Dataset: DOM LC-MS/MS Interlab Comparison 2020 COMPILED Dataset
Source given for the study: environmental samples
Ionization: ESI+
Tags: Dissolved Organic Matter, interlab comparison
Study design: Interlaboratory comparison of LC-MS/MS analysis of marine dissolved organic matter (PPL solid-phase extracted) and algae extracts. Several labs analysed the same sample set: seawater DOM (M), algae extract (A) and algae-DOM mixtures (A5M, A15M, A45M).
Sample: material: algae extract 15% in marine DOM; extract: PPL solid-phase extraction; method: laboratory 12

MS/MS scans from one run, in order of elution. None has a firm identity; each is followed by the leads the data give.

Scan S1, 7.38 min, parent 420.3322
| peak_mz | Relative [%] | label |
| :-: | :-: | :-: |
| 57.0344 | 10.0 | C3H5O+ |
| 73.0292 | 27.7 | C3H5O2+ |
| 81.0704 | 9.3 | C6H9+ |
| 88.0763 | 10.1 | C4H10NO+ |
| 93.0705 | 10.2 | C7H9+ |
| 106.0868 | 13.8 | C4H12NO2+ |
| 107.0857 | 10.5 | C8H11+ |
| 109.0651 | 9.3 | C7H9O+ |
| 270.2792 | 17.5 | C17H36NO+ |
| 288.2896 | 100.0 | C17H38NO2+ |
| 289.2929 | 12.6 |  |
| 297.1488 | 9.1 |  |
| 343.1547 | 10.9 |  |
| 420.3317 | 78.1 | C22H46NO6+ precursor |
Ion formula probably C22H46NO6+. A better scan would help confirm this. Estimated probability 0.79.

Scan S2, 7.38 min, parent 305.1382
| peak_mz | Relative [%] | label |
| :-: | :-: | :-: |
| 145.1010 | 34.1 | C11H13+ |
| 157.1012 | 50.6 | C12H13+ |
| 161.0960 | 34.5 | C11H13O+ |
| 171.1167 | 45.6 | C13H15+ |
| 185.0961 | 40.6 | C13H13O+ |
| 199.1119 | 45.4 | C14H15O+ |
| 217.1219 | 36.6 |  |
| 227.1064 | 39.3 | C15H15O2+ (loss of C2H6O3) |
| 231.1008 | 39.5 |  |
| 245.1160 | 63.5 |  |
| 259.1329 | 47.6 | C16H19O3+ (loss of CH2O2) |
| 287.1288 | 41.5 | C17H19O4+ (loss of H2O) |
| 287.1644 | 44.8 |  |
| 305.1402 | 100.0 | C17H21O5+ precursor |
The ion is C17H21O5+. Estimated probability 1.00.

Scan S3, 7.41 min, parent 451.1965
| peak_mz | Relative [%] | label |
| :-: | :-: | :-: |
| 69.0343 | 14.1 | C4H5O+ |
| 83.0499 | 15.7 | C5H7O+ |
| 93.0704 | 15.1 | C7H9+ |
| 95.0497 | 16.7 | C6H7O+ |
| 95.0860 | 14.9 | C7H11+ |
| 107.0858 | 15.5 | C8H11+ |
| 109.0651 | 17.3 | C7H9O+ |
| 119.0856 | 15.1 | C9H11+ |
| 123.0808 | 14.8 |  |
| 135.0809 | 14.4 | C9H11O+ |
| 270.2786 | 13.3 |  |
| 288.2896 | 100.0 |  |
| 289.2924 | 31.1 |  |
| 373.1672 | 15.5 | C21H25O6+ (loss of C2H6O3) |
Likely formula C23H30O9 ([M+H]+, ion C23H31O9+). Estimated probability 0.92.

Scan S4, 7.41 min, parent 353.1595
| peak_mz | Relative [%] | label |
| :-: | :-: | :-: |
| 73.0656 | 66.2 | C4H9O+ |
| 119.0859 | 44.8 | C9H11+ |
| 133.1014 | 40.6 |  |
| 145.0859 | 53.4 | C7H13O3+ |
| 173.0962 | 60.7 | C12H13O+ |
| 187.1121 | 46.1 | C13H15O+ |
| 201.0905 | 43.1 |  |
| 215.1067 | 60.6 | C14H15O2+ |
| 229.1212 | 46.9 |  |
| 257.1183 | 41.5 | C16H17O3+ (loss of C2H8O4) |
| 275.1284 | 67.0 | C16H19O4+ (loss of C2H6O3) |
| 293.1397 | 43.7 | C16H21O5+ (loss of C2H4O2) |
| 335.1504 | 40.4 | C18H23O6+ (loss of H2O) |
| 353.1595 | 100.0 | C18H25O7+ precursor |
Likely formula C18H24O7 ([M+H]+, ion C18H25O7+). Estimated probability 0.83.

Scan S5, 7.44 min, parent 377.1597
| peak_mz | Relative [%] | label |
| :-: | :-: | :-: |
| 109.0650 | 37.6 | C7H9O+ |
| 229.1215 | 39.7 |  |
| 239.1073 | 33.8 | C16H15O2+ |
| 243.1375 | 37.9 |  |
| 257.1175 | 42.9 | C16H17O3+ |
| 271.1328 | 43.9 | C17H19O3+ |
| 299.1277 | 50.4 | C18H19O4+ (loss of C2H6O3) |
| 299.1642 | 34.4 | C19H23O3+ (loss of CH2O4) |
| 317.1391 | 41.2 | C18H21O5+ (loss of C2H4O2) |
| 331.1534 | 46.2 |  |
| 345.1350 | 34.0 | C19H21O6+ (loss of CH4O) |
| 359.1464 | 56.6 |  |
| 359.1851 | 38.8 |  |
| 377.1589 | 100.0 | C20H25O7+ precursor |
The ion is C20H25O7+. Estimated probability 1.00.

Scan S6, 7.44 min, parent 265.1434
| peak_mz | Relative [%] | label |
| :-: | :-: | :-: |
| 119.0858 | 31.0 | C9H11+ |
| 145.1011 | 36.9 | C11H13+ |
| 159.0804 | 34.5 | C11H11O+ |
| 159.1169 | 32.8 | C12H15+ |
| 163.0753 | 32.4 | C10H11O2+ |
| 177.0910 | 38.3 | C11H13O2+ (loss of C4H8O2) |
| 187.1118 | 44.2 | C13H15O+ (loss of C2H6O3) |
| 191.0702 | 33.3 | C11H11O3+ (loss of C4H10O) |
| 191.1066 | 36.2 | C12H15O2+ (loss of C3H6O2) |
| 205.0854 | 61.9 |  |
| 205.1220 | 60.7 | C13H17O2+ (loss of C2H4O2) |
| 219.1374 | 36.8 |  |
| 247.1320 | 42.1 |  |
| 265.1440 | 100.0 | C15H21O4+ precursor |
The ion is C15H21O4+. Estimated probability 1.00.

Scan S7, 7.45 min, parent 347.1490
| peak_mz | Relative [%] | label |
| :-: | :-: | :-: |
| 93.0704 | 40.9 | C7H9+ |
| 107.0860 | 39.3 | C8H11+ |
| 128.0708 | 49.6 |  |
| 133.1014 | 39.9 |  |
| 176.0740 | 70.5 |  |
| 213.1272 | 42.6 | C15H17O+ |
| 227.1078 | 49.8 | C15H15O2+ |
| 241.1225 | 54.3 | C16H17O2+ |
| 255.1371 | 49.4 |  |
| 287.1284 | 46.3 | C17H19O4+ (loss of C2H4O2) |
| 301.1439 | 47.3 | C18H21O4+ (loss of CH2O2) |
| 329.1381 | 52.1 | C19H21O5+ (loss of H2O) |
| 329.1753 | 67.1 |  |
| 347.1492 | 100.0 | C19H23O6+ precursor |
The ion is C19H23O6+. Estimated probability 1.00.

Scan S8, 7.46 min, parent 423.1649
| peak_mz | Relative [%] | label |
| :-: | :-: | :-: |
| 95.0497 | 68.0 | C6H7O+ |
| 107.0859 | 70.6 | C8H11+ |
| 123.0806 | 61.8 |  |
| 149.0959 | 75.0 | C10H13O+ |
| 157.1012 | 65.0 | C12H13+ |
| 173.0962 | 66.4 | C12H13O+ |
| 239.1057 | 61.0 |  |
| 257.1156 | 89.4 |  |
| 271.0963 | 62.3 |  |
| 299.1282 | 65.5 | C18H19O4+ |
| 327.1585 | 61.0 |  |
| 345.1336 | 72.1 | C19H21O6+ (loss of C2H6O3) |
| 405.1925 | 65.5 |  |
| 423.1600 | 100.0 |  |
Ion formula probably C21H27O9+. Estimated probability 0.81.

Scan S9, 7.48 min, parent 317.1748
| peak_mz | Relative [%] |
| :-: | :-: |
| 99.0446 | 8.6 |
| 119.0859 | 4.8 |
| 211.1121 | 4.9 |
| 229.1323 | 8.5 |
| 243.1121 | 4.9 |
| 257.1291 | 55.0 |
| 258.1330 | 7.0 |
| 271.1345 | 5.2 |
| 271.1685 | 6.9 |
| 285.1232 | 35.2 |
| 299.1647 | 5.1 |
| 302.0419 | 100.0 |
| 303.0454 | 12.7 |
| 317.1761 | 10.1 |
Ion formula probably C19H25O4+. The call may need more than this one scan. Some main peaks are unassigned, so the spectrum may be mixed.

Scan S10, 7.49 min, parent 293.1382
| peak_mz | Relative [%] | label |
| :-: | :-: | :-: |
| 107.0859 | 36.6 | C8H11+ |
| 119.0858 | 37.4 | C9H11+ |
| 123.0807 | 43.6 |  |
| 145.1012 | 50.6 | C11H13+ |
| 159.0806 | 38.0 | C11H11O+ |
| 159.1168 | 42.0 | C12H15+ |
| 173.0962 | 64.3 | C12H13O+ |
| 187.1116 | 58.8 | C13H15O+ |
| 205.1221 | 33.5 | C13H17O2+ (loss of C3H4O3) |
| 215.1070 | 53.6 | C14H15O2+ (loss of C2H6O3) |
| 219.1005 | 33.9 |  |
| 233.1165 | 68.7 |  |
| 247.1319 | 42.8 |  |
| 293.1389 | 100.0 | C16H21O5+ precursor |
The ion is C16H21O5+. Estimated probability 1.00.

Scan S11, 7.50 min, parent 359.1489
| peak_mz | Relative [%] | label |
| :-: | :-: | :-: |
| 59.0501 | 52.7 | C3H7O+ |
| 81.0706 | 50.4 | C6H9+ |
| 83.0499 | 40.1 | C5H7O+ |
| 95.0862 | 44.1 | C7H11+ |
| 107.0861 | 47.8 | C8H11+ |
| 109.0650 | 41.9 | C7H9O+ |
| 119.0858 | 45.6 | C9H11+ |
| 253.1234 | 43.6 | C17H17O2+ |
| 299.1281 | 40.3 | C18H19O4+ (loss of C2H4O2) |
| 299.1646 | 40.2 |  |
| 313.1435 | 57.5 | C19H21O4+ (loss of CH2O2) |
| 313.1801 | 49.1 |  |
| 341.1742 | 44.5 |  |
| 359.1486 | 100.0 | C20H23O6+ precursor |
Likely formula C20H22O6 ([M+H]+, ion C20H23O6+). Estimated probability 0.78.

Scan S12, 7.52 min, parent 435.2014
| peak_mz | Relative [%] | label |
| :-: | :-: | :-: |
| 75.0449 | 33.0 | C3H7O2+ |
| 81.0706 | 22.1 | C6H9+ |
| 83.0499 | 16.3 | C5H7O+ |
| 85.0292 | 18.5 | C4H5O2+ |
| 95.0498 | 14.7 | C6H7O+ |
| 107.0860 | 14.7 | C8H11+ |
| 109.0653 | 23.2 | C7H9O+ |
| 125.0603 | 15.5 | C7H9O2+ |
| 131.0853 | 16.3 | C10H11+ |
| 159.0800 | 18.5 | C11H11O+ |
| 161.0964 | 16.8 | C11H13O+ |
| 288.2898 | 100.0 |  |
| 289.2932 | 33.0 |  |
| 311.1637 | 15.6 |  |
Likely formula C23H30O8 ([M+H]+, ion C23H31O8+). Estimated probability 0.73.

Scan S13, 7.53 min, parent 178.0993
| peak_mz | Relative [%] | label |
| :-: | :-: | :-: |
| 55.0552 | 27.5 | C4H7+ |
| 57.0708 | 16.3 | C4H9+ |
| 69.0707 | 6.5 | C5H9+ |
| 83.0862 | 51.3 | C6H11+ (loss of C2H6ClNO) |
| 86.0607 | 10.8 | C4H8NO+ (loss of C4H9Cl) |
| 97.1017 | 57.9 | C7H13+ (loss of CH4ClNO) |
| 100.0762 | 8.4 | C5H10NO+ (loss of C3H7Cl) |
| 100.1125 | 9.3 | C6H14N+ (loss of C2H3ClO) |
| 107.0860 | 12.1 |  |
| 119.0858 | 10.0 |  |
| 125.0963 | 29.0 |  |
| 133.1012 | 7.3 |  |
| 142.1227 | 10.4 | C8H16NO+ (loss of HCl) |
| 178.0993 | 100.0 | C8H17ClNO+ precursor |
Likely formula C8H16ClNO ([M+H]+, ion C8H17ClNO+). Estimated probability 0.87.
Possible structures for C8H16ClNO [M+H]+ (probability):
- 0.34 8-chlorooctanamide, NC(=O)CCCCCCCCl
- 0.06 3-chlorooctanamide, CCCCCC(Cl)CC(N)=O
- 0.60 none of these

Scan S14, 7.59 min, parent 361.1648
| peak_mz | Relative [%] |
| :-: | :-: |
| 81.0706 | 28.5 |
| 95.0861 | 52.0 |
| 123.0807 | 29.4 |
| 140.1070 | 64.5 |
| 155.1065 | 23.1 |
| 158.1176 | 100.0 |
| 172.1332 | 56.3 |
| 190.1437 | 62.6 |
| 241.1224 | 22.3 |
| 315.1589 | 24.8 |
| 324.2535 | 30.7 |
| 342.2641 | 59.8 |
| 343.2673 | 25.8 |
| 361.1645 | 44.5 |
Likely formula C20H24O6 ([M+H]+, ion C20H25O6+).

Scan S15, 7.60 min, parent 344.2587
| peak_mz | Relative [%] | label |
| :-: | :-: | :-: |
| 95.0863 | 1.0 | C7H11+ |
| 144.1384 | 0.9 | C8H18NO+ |
| 211.1124 | 0.9 |  |
| 214.1589 | 4.9 | C15H20N+ |
| 225.1274 | 0.9 |  |
| 226.2165 | 13.0 | C14H28NO+ |
| 229.1824 | 9.0 | C16H23N+• |
| 230.1875 | 1.4 |  |
| 239.1428 | 1.0 |  |
| 285.1121 | 0.8 |  |
| 285.1479 | 1.2 |  |
| 299.1649 | 1.1 |  |
| 327.1613 | 1.1 |  |
| 344.2585 | 100.0 | C22H34NO2+ precursor |
Likely formula C22H33NO2 ([M+H]+, ion C22H34NO2+). Estimated probability 0.71.

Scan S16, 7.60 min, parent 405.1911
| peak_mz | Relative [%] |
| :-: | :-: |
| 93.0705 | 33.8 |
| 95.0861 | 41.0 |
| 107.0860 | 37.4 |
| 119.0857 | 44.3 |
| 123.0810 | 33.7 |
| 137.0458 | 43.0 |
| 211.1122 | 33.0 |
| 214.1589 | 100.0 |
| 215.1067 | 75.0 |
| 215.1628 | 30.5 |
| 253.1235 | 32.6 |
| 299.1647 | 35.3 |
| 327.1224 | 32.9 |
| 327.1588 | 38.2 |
Small ions: 119.0857 C9H11+, 107.0860 C8H11+, 95.0861 C7H11+, 93.0705 C7H9+.

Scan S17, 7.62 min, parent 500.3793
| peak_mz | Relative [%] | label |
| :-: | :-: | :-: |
| 57.0345 | 6.2 | C3H5O+ |
| 59.0501 | 100.0 | C3H7O+ |
| 81.0709 | 2.1 |  |
| 83.0501 | 2.3 |  |
| 93.0705 | 2.5 |  |
| 95.0499 | 2.5 |  |
| 107.0858 | 2.2 |  |
| 109.0651 | 2.4 |  |
| 115.0756 | 3.4 |  |
| 117.0913 | 34.4 | C6H13O2+ |
| 121.1018 | 2.1 |  |
| 135.0803 | 2.2 |  |
| 175.1328 | 11.1 | C9H19O3+ |
| 233.1744 | 3.7 |  |
[M+NH4]+ of C24H50O9; best candidate, uncertain: PPG (8), CC(O)COC(C)COC(C)COC(C)COC(C)COC(C)COC(C)COC(C)CO. Class: Organooxygen compounds. Estimated probability 0.70.
Possible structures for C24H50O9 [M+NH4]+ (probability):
- 0.70 PPG (8), CC(O)COC(C)COC(C)COC(C)COC(C)COC(C)COC(C)COC(C)CO
- 0.06 CC(O)COC(C)COC(C)COC(C)COCC(C)OCC(C)OCC(C)OCC(C)O
- 0.24 none of these

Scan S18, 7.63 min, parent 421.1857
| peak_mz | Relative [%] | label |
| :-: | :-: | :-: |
| 73.0292 | 20.7 | C3H5O2+ |
| 93.0704 | 23.6 | C7H9+ |
| 94.0657 | 100.0 |  |
| 95.0863 | 22.6 | C7H11+ |
| 107.0860 | 21.0 | C8H11+ |
| 119.0859 | 21.7 | C9H11+ |
| 262.2534 | 39.6 |  |
| 288.2900 | 61.7 |  |
| 289.2928 | 21.0 |  |
| 315.1594 | 22.8 | C19H23O4+ |
| 343.1539 | 24.1 | C20H23O5+ (loss of C2H6O3) |
| 375.1804 | 20.9 | C21H27O6+ (loss of CH2O2) |
| 403.1723 | 23.5 |  |
| 421.1884 | 38.7 | C22H29O8+ precursor |
Likely formula C22H28O8 ([M+H]+, ion C22H29O8+). Estimated probability 0.90.

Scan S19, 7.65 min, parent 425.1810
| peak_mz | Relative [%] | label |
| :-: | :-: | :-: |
| 83.0498 | 32.6 | C5H7O+ |
| 93.0707 | 37.2 | C7H9+ |
| 95.0500 | 32.9 | C6H7O+ |
| 99.0447 | 31.2 | C5H7O2+ |
| 105.0703 | 37.0 | C8H9+ |
| 107.0860 | 43.7 | C8H11+ |
| 109.0651 | 36.4 | C7H9O+ |
| 119.0858 | 36.0 | C9H11+ |
| 121.1016 | 31.7 |  |
| 123.0804 | 34.0 |  |
| 240.2323 | 86.1 |  |
| 241.2357 | 100.0 |  |
| 301.1437 | 32.0 | C18H21O4+ |
| 347.1484 | 43.1 |  |
Likely formula C21H28O9 ([M+H]+, ion C21H29O9+). Estimated probability 0.86.

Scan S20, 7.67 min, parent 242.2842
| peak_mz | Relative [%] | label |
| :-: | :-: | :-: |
| 95.0863 | 1.9 |  |
| 109.0652 | 1.4 |  |
| 119.0859 | 1.3 |  |
| 123.0807 | 2.0 |  |
| 142.1590 | 13.6 | C9H20N+ |
| 151.0753 | 1.6 |  |
| 165.0911 | 1.4 |  |
| 183.1016 | 4.9 |  |
| 183.1168 | 1.7 |  |
| 184.2061 | 2.8 | C12H26N+ (loss of C4H10) |
| 186.2217 | 6.2 | C12H28N+ (loss of C4H8) |
| 197.1324 | 1.3 |  |
| 215.1062 | 1.2 |  |
| 242.2841 | 100.0 | C16H36N+ precursor |
Tentatively Tetrabutylammonium, CCCC[N+](CCCC)(CCCC)CCCC or a related isomer (C16H36N, [M]+). Class: Organonitrogen compounds. Estimated probability 0.66.
Possible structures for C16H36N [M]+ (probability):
- 0.18 Tetrabutylammonium, CCCC[N+](CCCC)(CCCC)CCCC
- 0.82 none of these

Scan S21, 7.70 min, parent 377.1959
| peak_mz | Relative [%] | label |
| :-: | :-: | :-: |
| 95.0860 | 57.2 | C7H11+ |
| 109.0653 | 59.1 | C7H9O+ |
| 211.1120 | 54.3 | C15H15O+ |
| 229.1222 | 59.8 | C15H17O2+ |
| 243.1378 | 53.2 | C16H19O2+ |
| 257.1170 | 55.8 | C16H17O3+ |
| 271.1334 | 68.3 | C17H19O3+ |
| 299.1320 | 61.4 |  |
| 299.1606 | 60.2 |  |
| 317.1392 | 63.8 | C18H21O5+ (loss of C3H8O) |
| 331.1538 | 53.7 | C19H23O5+ (loss of C2H6O) |
| 359.1488 | 83.4 |  |
| 359.1831 | 56.1 |  |
| 377.1982 | 100.0 | C21H29O6+ precursor |
Likely formula C21H28O6 ([M+H]+, ion C21H29O6+). Estimated probability 0.83.

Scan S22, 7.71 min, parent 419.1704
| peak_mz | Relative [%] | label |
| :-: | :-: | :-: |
| 83.0502 | 17.6 | C5H7O+ |
| 93.0709 | 14.8 | C7H9+ |
| 107.0859 | 20.9 | C8H11+ |
| 109.0656 | 15.4 | C7H9O+ |
| 119.0862 | 17.4 | C9H11+ |
| 135.0811 | 15.9 | C9H11O+ |
| 173.0972 | 14.9 | C12H13O+ |
| 189.0922 | 14.7 | C12H13O2+ |
| 225.1279 | 16.2 | C16H17O+ |
| 288.2899 | 100.0 |  |
| 323.1638 | 15.1 |  |
| 341.1388 | 20.0 | C20H21O5+ (loss of C2H6O3) |
| 359.1490 | 16.3 | C20H23O6+ (loss of C2H4O2) |
| 401.1988 | 14.8 |  |
Likely formula C22H26O8 ([M+H]+, ion C22H27O8+). Estimated probability 0.78.

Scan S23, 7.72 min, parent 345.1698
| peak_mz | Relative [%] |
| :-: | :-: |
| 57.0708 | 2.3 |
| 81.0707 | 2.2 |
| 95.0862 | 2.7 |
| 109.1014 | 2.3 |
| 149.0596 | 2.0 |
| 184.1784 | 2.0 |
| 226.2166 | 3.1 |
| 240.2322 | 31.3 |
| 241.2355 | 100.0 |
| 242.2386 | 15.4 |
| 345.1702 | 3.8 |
Ion formula probably C20H25O5+. A better scan would help confirm this. Some main peaks are unassigned, so the spectrum may be mixed.

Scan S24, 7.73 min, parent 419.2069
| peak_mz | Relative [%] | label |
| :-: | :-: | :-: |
| 83.0499 | 20.1 | C5H7O+ |
| 93.0703 | 21.7 | C7H9+ |
| 95.0863 | 20.1 | C7H11+ |
| 107.0863 | 24.5 | C8H11+ |
| 109.0652 | 23.1 | C7H9O+ |
| 119.0858 | 20.4 | C9H11+ |
| 123.0807 | 22.8 |  |
| 133.1016 | 23.4 |  |
| 161.0966 | 20.1 | C11H13O+ |
| 173.0963 | 21.8 | C12H13O+ |
| 281.1174 | 20.3 |  |
| 288.2899 | 100.0 |  |
| 341.1421 | 23.2 |  |
| 341.1736 | 20.8 |  |
The ion is C23H31O7+. Estimated probability 0.98.

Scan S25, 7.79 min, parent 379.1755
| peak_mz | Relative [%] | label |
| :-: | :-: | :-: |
| 107.0860 | 50.6 | C8H11+ |
| 171.1170 | 47.7 | C13H15+ |
| 213.1276 | 55.7 | C15H17O+ |
| 241.1225 | 57.6 | C16H17O2+ |
| 255.1382 | 53.9 | C17H19O2+ |
| 259.1326 | 63.3 |  |
| 283.1332 | 46.6 | C18H19O3+ (loss of C2H8O4) |
| 287.1286 | 50.0 | C17H19O4+ (loss of C3H8O3) |
| 301.1439 | 69.3 | C18H21O4+ (loss of C2H6O3) |
| 315.1596 | 46.6 | C19H23O4+ (loss of CH2O2 + H2O) |
| 319.1543 | 52.3 | C18H23O5+ (loss of C2H4O2) |
| 329.1382 | 47.6 | C19H21O5+ (loss of CH6O2) |
| 361.1646 | 73.4 | C20H25O6+ (loss of H2O) |
| 379.1761 | 100.0 | C20H27O7+ precursor |
Likely formula C20H26O7 ([M+H]+, ion C20H27O7+). Estimated probability 0.90.

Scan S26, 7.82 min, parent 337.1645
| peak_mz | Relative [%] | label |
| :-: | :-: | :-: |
| 107.0860 | 42.0 | C8H11+ |
| 119.0859 | 42.7 | C9H11+ |
| 123.0808 | 39.4 |  |
| 189.0907 | 42.4 | C12H13O2+ |
| 203.1067 | 45.5 | C13H15O2+ |
| 217.0869 | 40.4 | C13H13O3+ |
| 217.1226 | 49.1 | C14H17O2+ |
| 231.0998 | 47.8 |  |
| 231.1370 | 45.1 |  |
| 259.1327 | 66.2 |  |
| 277.1424 | 39.6 |  |
| 291.1595 | 40.9 | C17H23O4+ (loss of CH2O2) |
| 319.1539 | 59.3 | C18H23O5+ (loss of H2O) |
| 337.1647 | 100.0 | C18H25O6+ precursor |
Likely formula C18H24O6 ([M+H]+, ion C18H25O6+). Estimated probability 0.88.

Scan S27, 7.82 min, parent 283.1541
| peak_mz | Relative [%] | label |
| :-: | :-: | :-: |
| 107.0860 | 97.8 | C8H11+ |
| 113.0602 | 74.2 | C6H9O2+ |
| 119.0858 | 52.9 | C9H11+ |
| 121.1016 | 59.1 |  |
| 123.0809 | 67.4 |  |
| 135.0805 | 56.5 | C9H11O+ |
| 139.0754 | 65.4 | C8H11O2+ |
| 163.0754 | 65.8 | C10H11O2+ |
| 177.1274 | 57.8 | C12H17O+ |
| 181.0861 | 100.0 | C10H13O3+ |
| 205.0860 | 58.3 | C12H13O3+ (loss of C3H10O2) |
| 205.1223 | 64.7 | C13H17O2+ (loss of C2H6O3) |
| 223.1306 | 96.8 |  |
| 265.1426 | 70.1 |  |
Likely formula C15H22O5 ([M+H]+, ion C15H23O5+). Estimated probability 0.87.

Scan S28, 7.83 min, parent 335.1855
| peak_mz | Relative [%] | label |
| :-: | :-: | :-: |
| 107.0860 | 56.2 | C8H11+ |
| 119.0857 | 56.6 | C9H11+ |
| 159.1170 | 55.0 | C12H15+ |
| 187.1117 | 68.5 | C13H15O+ |
| 215.1069 | 78.4 | C14H15O2+ |
| 229.1217 | 86.4 |  |
| 243.1378 | 61.4 | C16H19O2+ (loss of C3H8O3) |
| 257.1170 | 59.2 |  |
| 257.1535 | 53.3 | C17H21O2+ (loss of C2H6O3) |
| 275.1285 | 79.9 | C16H19O4+ (loss of C3H8O) |
| 289.1439 | 55.5 | C17H21O4+ (loss of C2H6O) |
| 317.1382 | 66.7 |  |
| 317.1753 | 75.5 | C19H25O4+ (loss of H2O) |
| 335.1861 | 100.0 | C19H27O5+ precursor |
The ion is C19H27O5+. Estimated probability 1.00.

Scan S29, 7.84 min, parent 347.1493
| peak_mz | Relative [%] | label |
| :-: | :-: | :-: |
| 119.0861 | 29.6 | C9H11+ |
| 157.1011 | 37.6 | C12H13+ |
| 171.1167 | 35.9 | C13H15+ |
| 199.1121 | 38.6 | C14H15O+ |
| 213.1270 | 35.3 |  |
| 227.1070 | 35.6 | C15H15O2+ |
| 241.1222 | 44.0 | C16H17O2+ |
| 269.1177 | 31.7 | C17H17O3+ (loss of C2H6O3) |
| 287.1287 | 40.5 | C17H19O4+ (loss of C2H4O2) |
| 301.1437 | 33.4 | C18H21O4+ (loss of CH2O2) |
| 301.1803 | 36.3 |  |
| 329.1387 | 37.3 | C19H21O5+ (loss of H2O) |
| 329.1750 | 56.2 |  |
| 347.1483 | 100.0 | C19H23O6+ precursor |
Likely formula C19H22O6 ([M+H]+, ion C19H23O6+). Estimated probability 0.71.
